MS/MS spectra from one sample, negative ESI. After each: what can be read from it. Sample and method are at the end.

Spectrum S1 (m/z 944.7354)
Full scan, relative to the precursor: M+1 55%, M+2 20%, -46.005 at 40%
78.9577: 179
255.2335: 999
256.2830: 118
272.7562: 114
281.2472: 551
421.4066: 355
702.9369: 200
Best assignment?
Ion formula probably C53H103NO10P-. Class: Glycerophospholipids. A better scan would help confirm this. Confidence 0.84. Elutes at 13.5 min.
Peak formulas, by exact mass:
  255.2335 = C16H31O2-
  421.4066 = C28H53O2-

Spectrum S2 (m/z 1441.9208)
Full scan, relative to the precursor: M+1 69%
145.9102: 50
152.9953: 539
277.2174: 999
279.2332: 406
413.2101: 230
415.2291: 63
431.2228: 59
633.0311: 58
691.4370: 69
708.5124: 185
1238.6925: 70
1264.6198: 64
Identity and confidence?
Ion formula probably C81H135O17P2-. A better scan would help confirm this. Elutes at 13.5 min.

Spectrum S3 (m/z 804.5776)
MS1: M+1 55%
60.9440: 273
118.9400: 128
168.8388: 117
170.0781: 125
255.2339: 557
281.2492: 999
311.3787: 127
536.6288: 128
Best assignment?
Probably PC 34:1, C42H82NO8P, as [M+HCOO]-. A better scan would help confirm this. Confidence 0.75. Elutes at 13.6 min.
Peak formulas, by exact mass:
  255.2339 = C16H31O2-
  281.2492 = C18H33O2-

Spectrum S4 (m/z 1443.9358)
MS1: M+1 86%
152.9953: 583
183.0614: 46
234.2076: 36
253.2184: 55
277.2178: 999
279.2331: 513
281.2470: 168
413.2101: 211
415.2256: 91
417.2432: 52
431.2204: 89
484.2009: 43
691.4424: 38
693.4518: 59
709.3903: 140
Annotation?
Likely formula C81H138O17P2 ([M-H]-, ion C81H137O17P2-). Class: Glycerophospholipids. Confidence 0.72. Elutes at 13.7 min.
Peak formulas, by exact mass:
  253.2184 = C16H29O2-
  277.2178 = C18H29O2-
  279.2331 = C18H31O2-
  417.2432 = C21H38O6P-

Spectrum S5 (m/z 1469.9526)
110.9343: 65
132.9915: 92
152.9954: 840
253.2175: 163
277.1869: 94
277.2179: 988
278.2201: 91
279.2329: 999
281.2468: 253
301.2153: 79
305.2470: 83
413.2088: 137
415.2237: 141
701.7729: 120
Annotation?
Ion formula probably C83H139O17P2-. Elutes at 13.7 min.

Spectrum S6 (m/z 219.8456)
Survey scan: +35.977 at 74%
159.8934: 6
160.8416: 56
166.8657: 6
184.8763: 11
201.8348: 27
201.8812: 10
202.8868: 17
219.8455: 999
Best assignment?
Reads as inorganic or metal-containing ion. Confidence 0.80. Elutes at 13.7 min.

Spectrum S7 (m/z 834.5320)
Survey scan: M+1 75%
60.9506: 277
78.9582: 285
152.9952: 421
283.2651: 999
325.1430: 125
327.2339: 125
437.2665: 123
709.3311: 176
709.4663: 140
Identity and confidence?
Likely formula C46H78NO10P ([M-H]-, ion C46H77NO10P-). Elutes at 13.8 min.

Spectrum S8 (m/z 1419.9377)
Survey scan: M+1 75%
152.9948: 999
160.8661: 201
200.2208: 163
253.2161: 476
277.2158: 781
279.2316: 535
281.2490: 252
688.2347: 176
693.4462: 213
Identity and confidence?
Ion formula probably C79H137O17P2-. A better scan would help confirm this. Elutes at 13.8 min.

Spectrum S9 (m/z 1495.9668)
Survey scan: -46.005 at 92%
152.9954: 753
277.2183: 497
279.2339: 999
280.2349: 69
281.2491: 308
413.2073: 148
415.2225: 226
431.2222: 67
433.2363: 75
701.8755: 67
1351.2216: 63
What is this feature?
Ion formula probably C85H141O17P2-. Class: Glycerophospholipids. Confidence 0.72. Elutes at 13.9 min.
Peak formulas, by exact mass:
  277.2183 = C18H29O2-
  279.2339 = C18H31O2-
  281.2491 = C18H33O2-
  431.2222 = C21H36O7P-
  433.2363 = C21H38O7P-

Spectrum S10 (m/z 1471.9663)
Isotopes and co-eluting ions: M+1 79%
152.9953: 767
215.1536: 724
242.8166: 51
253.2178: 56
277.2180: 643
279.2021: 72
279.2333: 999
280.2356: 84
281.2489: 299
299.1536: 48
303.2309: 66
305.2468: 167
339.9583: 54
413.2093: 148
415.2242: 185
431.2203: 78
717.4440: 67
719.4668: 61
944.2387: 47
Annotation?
Ion formula probably C83H141O17P2-. Elutes at 13.9 min.

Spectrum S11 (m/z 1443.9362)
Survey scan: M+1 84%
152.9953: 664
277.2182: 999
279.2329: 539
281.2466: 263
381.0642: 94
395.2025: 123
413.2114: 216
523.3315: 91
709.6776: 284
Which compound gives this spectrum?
Likely formula C81H138O17P2 ([M-H]-, ion C81H137O17P2-). Elutes at 13.9 min.

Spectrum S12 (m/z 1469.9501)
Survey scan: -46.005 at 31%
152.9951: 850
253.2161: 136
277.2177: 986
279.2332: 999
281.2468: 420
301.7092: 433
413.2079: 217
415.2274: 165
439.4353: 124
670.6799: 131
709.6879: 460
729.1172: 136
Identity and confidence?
Ion formula probably C83H139O17P2-. Elutes at 13.9 min.

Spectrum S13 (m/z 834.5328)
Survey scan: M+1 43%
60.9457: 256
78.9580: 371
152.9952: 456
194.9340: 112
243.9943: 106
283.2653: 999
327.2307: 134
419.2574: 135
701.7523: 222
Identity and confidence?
Likely formula C46H78NO10P ([M-H]-, ion C46H77NO10P-). Elutes at 14.0 min.

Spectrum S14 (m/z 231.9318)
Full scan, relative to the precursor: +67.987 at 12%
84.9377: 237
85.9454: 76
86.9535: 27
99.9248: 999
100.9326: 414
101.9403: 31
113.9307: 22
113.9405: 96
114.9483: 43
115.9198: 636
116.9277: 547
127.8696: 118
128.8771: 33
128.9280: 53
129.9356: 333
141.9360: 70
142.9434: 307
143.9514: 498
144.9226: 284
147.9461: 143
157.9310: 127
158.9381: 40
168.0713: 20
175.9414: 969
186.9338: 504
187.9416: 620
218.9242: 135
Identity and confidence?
Reads as inorganic or metal-containing ion. Confidence 0.80. Elutes at 14.0 min.

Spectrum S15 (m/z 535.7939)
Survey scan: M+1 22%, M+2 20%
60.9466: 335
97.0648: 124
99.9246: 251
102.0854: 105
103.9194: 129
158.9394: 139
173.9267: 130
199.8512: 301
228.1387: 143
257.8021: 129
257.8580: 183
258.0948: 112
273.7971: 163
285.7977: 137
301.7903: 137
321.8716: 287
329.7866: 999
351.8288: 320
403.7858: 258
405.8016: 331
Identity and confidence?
Reads as inorganic or metal-containing ion. Confidence 0.80. Elutes at 14.0 min.

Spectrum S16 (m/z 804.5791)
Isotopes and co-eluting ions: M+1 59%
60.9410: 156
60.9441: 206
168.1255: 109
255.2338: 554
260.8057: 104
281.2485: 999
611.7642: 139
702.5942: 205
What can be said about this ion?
Composition C43H83NO10P-; not identified further. A better scan would help confirm this. Elutes at 14.0 min.

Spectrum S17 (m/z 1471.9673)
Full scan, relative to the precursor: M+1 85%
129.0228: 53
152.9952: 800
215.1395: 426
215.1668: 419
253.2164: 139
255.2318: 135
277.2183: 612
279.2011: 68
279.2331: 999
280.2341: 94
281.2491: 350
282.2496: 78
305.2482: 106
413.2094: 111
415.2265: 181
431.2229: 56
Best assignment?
Ion formula probably C83H141O17P2-. Elutes at 14.1 min.

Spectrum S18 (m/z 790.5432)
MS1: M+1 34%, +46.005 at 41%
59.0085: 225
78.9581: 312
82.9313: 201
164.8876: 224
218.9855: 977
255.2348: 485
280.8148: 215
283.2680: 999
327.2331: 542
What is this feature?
Ion formula probably C45H77NO8P-. A better scan would help confirm this. Elutes at 14.1 min.

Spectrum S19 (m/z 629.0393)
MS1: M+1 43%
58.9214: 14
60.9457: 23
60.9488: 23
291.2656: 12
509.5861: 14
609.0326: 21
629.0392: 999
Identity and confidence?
Reads as inorganic or metal-containing ion. Confidence 0.65. Elutes at 14.2 min.

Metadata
Species: Danio rerio
Mass spectrometer: Thermo Q Exactive HF-X Orbitrap
Preparation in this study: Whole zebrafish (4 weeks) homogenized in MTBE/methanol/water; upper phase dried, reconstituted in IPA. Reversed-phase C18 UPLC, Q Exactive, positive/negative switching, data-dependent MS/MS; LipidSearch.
Genotype: wild type
Material: muscle
Method: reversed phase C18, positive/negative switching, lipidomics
Time: 4 weeks
Sample: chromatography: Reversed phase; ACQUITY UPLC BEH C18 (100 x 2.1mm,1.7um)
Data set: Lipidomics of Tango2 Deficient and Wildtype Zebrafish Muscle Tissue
